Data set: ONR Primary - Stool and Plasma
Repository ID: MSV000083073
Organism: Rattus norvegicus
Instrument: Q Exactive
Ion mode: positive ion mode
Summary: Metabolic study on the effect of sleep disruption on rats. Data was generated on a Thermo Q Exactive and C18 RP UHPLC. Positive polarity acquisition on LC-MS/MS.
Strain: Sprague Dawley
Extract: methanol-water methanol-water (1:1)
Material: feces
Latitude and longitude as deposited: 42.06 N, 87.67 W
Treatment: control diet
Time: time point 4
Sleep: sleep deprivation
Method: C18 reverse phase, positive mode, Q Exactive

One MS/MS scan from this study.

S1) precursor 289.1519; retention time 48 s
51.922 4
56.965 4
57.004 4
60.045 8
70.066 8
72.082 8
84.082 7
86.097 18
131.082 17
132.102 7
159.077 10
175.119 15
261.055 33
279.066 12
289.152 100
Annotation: Ion formula C14H22N2NaO3+; adduct and structure open. Class: Phenols. This ion alone may not settle the call. Estimated probability 0.98.
Annotated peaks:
m/z 289.152 C14H22N2NaO3+ precursor
m/z 159.077 C6H11N2O3+
m/z 132.102 C6H14NO2+
m/z 131.082 C5H11N2O2+
m/z 86.097 C5H12N+
m/z 84.082 C5H10N+
m/z 72.082 C4H10N+
m/z 70.066 C4H8N+
m/z 60.045 C2H6NO+
